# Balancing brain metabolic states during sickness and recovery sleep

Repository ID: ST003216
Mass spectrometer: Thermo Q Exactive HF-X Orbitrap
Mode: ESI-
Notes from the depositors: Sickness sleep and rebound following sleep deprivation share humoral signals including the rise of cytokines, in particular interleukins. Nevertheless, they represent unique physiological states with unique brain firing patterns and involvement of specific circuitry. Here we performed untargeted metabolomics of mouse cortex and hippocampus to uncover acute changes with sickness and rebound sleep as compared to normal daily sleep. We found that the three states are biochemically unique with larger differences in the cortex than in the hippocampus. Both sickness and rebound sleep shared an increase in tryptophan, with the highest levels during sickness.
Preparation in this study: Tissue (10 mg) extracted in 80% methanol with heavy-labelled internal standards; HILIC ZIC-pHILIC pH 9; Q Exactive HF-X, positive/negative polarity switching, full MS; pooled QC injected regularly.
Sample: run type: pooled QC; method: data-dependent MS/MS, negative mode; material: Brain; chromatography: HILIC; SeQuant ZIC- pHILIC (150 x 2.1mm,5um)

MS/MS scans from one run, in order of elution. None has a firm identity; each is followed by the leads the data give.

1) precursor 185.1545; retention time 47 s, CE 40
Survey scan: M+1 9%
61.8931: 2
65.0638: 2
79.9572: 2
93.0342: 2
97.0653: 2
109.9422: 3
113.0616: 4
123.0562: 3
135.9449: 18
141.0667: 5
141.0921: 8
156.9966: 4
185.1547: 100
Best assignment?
C11H21O2-; most likely C11H22O2 as [M-H]-. No structure assigned.

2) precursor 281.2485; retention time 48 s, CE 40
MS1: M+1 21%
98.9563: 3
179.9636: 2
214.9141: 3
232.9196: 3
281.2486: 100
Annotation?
Composition C18H33O2-; not identified further.

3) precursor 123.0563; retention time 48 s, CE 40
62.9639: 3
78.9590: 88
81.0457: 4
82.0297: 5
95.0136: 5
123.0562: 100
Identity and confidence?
C6H7N2O-; most likely C6H8N2O as [M-H]-. No structure assigned. The spectrum may be mixed.

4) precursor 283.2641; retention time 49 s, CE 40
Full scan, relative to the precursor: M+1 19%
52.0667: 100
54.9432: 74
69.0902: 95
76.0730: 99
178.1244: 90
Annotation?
Composition C18H35O2-; not identified further. Some main peaks are unassigned, so the spectrum may be mixed.

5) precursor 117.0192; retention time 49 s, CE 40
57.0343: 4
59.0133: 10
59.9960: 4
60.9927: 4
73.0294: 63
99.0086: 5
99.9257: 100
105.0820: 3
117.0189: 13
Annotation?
Composition C4H5O4-; not identified further. The spectrum may be mixed.

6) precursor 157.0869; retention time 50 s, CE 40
78.9588: 40
113.0607: 44 C6H9O2- (C2H4O lost)
113.0971: 21 C7H13O- (CO2 lost)
157.0871: 100 C8H13O3- (precursor)
Identity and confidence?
C8H13O3-; most likely C8H14O3 as [M-H]-. No structure assigned. The spectrum may be mixed.

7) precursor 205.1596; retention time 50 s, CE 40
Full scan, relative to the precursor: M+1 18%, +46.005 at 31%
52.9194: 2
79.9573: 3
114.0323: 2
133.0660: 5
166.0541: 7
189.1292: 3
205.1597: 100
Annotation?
Best ion formula, uncertain: C14H21O-. A better scan would help confirm this.

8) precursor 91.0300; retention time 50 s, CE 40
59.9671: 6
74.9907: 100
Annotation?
Best ion formula, uncertain: C5H3N2-. Another ion of the same compound would help confirm this. Some main peaks are unassigned, so the spectrum may be mixed. The spectrum may be mixed.

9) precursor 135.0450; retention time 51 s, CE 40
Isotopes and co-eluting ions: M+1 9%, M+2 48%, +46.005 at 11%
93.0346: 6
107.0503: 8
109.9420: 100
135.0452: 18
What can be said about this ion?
C8H7O2-; most likely C8H8O2 as [M-H]-. No structure assigned. Some main peaks are unassigned, so the spectrum may be mixed.

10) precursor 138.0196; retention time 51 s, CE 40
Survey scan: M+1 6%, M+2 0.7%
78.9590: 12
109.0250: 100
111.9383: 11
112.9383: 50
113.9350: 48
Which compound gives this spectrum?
C6H4NO3-; most likely C6H5NO3 as [M-H]-. No structure assigned. Some main peaks are unassigned, so the spectrum may be mixed.

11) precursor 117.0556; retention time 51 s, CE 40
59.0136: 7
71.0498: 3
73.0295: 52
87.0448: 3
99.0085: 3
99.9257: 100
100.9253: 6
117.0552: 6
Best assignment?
Composition C5H9O3-; not identified further. Another ion of the same compound would help confirm this. The spectrum may be mixed.

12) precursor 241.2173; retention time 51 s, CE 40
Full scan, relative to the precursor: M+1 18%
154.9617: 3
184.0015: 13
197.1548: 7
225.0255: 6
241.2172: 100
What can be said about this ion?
C15H29O2-; most likely C15H30O2 as [M-H]-. No structure assigned.

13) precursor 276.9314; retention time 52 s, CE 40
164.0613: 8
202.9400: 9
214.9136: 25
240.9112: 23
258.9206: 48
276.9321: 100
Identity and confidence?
Losses from the precursor: H2O to 258.9206, 2 H2O to 240.9112.

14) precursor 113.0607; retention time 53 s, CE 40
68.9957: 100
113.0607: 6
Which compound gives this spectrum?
C6H9O2-; most likely C6H10O2 as [M-H]-. No structure assigned. Some main peaks are unassigned, so the spectrum may be mixed. The spectrum may be mixed.

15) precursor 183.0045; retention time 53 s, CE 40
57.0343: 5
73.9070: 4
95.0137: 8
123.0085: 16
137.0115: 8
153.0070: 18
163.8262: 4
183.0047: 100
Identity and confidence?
Composition C6H3N2O5-; not identified further. The spectrum may be mixed.

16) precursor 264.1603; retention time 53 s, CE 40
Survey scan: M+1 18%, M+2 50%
67.0912: 4
109.9013: 5
162.9052: 4
178.0509: 65 C9H8NO3- (C6H14 lost)
179.0597: 6
192.0657: 7 C10H10NO3- (C5H12 lost)
228.7408: 5
231.9676: 9
248.2653: 5
264.1606: 100 C15H22NO3- (precursor)
What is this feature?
C15H22NO3-; most likely C15H23NO3 as [M-H]-. No structure assigned. A better scan would help confirm this.

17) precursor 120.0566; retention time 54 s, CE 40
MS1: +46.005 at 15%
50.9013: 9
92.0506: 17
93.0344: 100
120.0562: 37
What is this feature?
C6H6N3-; most likely C6H7N3 as [M-H]-. No structure assigned.

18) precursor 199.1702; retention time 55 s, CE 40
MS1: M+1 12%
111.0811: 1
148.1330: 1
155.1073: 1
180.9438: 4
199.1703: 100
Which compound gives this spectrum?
Composition C12H23O2-; not identified further.

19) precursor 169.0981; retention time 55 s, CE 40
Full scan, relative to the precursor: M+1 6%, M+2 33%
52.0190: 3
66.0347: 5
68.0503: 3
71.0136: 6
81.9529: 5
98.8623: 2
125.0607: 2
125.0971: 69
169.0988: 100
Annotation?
Composition C8H13N2O2-; not identified further.

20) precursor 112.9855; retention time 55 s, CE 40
68.9957: 100 CF3- (CO2 lost)
112.9857: 5 C2F3O2- (precursor)
Identity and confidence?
[M-H]- of C2HF3O2; a weak lead is Trifluoroacetic acid, O=C(O)C(F)(F)F or something close to it. Class: Carboxylic acids and derivatives.
Ranked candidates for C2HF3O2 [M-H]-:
- 0.49 Trifluoroacetic acid, O=C(O)C(F)(F)F
- 0.51 none of these

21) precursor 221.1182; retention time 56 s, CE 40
71.0503: 12 C4H7O-
93.0346: 99 C6H5O-
99.0819: 9 C6H11O-
137.0242: 100 C7H5O3- (C6H12 lost)
149.0564: 9
183.7796: 8
206.1271: 36
221.1188: 70 C13H17O3- (precursor)
What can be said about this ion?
[M-H]- of C13H18O3; a weak lead is Hexyl salicylate, CCCCCCOC(=O)c1ccccc1O or something close to it. Class: Benzene and substituted derivatives. The spectrum may be mixed.
Ranked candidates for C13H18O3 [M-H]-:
- 0.39 Hexyl salicylate, CCCCCCOC(=O)c1ccccc1O
- 0.61 none of these

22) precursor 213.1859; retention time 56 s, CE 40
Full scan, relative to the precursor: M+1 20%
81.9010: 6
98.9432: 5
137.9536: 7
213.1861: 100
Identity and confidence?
Composition C13H25O2-; not identified further.
